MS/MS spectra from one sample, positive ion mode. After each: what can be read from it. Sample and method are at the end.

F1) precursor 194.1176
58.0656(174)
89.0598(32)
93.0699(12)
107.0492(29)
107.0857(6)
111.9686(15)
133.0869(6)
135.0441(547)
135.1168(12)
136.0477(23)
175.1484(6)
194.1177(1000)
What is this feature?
Ion C11H16NO2+, likely [M]+ of C11H16NO2; structure open. (p = 0.88). RT 3.1 min.
Possible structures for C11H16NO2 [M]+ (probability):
  (4-carboxyphenyl)methyl-trimethylazanium, C[N+](C)(C)Cc1ccc(C(=O)O)cc1, p=0.57
  (3-carboxyphenyl)methyl-trimethylazanium, C[N+](C)(C)Cc1cccc(C(=O)O)c1, p=0.06
  not listed, p=0.37
Peak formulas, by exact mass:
  194.1177 C11H16NO2+ (precursor)
  135.0441 C8H7O2+ (loss of C3H9N)
  107.0492 C7H7O+ (loss of C4H9NO)
  58.0656 C3H8N+ (loss of C8H8O2)

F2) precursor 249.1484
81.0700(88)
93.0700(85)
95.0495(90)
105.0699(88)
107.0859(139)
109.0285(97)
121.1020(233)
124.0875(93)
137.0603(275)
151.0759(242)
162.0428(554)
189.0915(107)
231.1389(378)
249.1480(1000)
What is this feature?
Ion C15H21O3+, likely [M+H]+ of C15H20O3; structure open. (p = 0.92). RT 3.2 min.
Possible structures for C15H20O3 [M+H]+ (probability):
  Atractylenolide III, C=C1CCCC2(C)CC3(O)OC(=O)C(C)=C3CC12, p=0.17
  not listed, p=0.83
Peak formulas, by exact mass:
  249.1480 C15H21O3+ (precursor)
  231.1389 C15H19O2+ (loss of H2O)
  189.0915 C12H13O2+ (loss of C3H8O)
  151.0759 C9H11O2+ (loss of C6H10O)
  137.0603 C8H9O2+ (loss of C7H12O)
  121.1020 C9H13+ (loss of C6H8O3)
  109.0285 C6H5O2+ (loss of C9H16O)
  107.0859 C8H11+ (loss of C7H10O3)
  105.0699 C8H9+ (loss of C7H12O3)
  95.0495 C6H7O+ (loss of C9H14O2)
  93.0700 C7H9+ (loss of C8H12O3)
  81.0700 C6H9+ (loss of C9H12O3)

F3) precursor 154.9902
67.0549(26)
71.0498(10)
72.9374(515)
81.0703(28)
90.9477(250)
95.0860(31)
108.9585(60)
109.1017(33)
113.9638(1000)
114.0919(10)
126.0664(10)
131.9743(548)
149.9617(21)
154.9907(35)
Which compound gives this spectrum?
Reads as inorganic or metal-containing ion. (p = 0.80). RT 3.2 min.

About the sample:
Source given for the study: environmental samples
Acquired on: Q Exactive
Preparation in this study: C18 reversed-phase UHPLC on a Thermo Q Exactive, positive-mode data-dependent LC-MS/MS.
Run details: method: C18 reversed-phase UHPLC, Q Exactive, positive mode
Project: EMP 500 Metabolomics
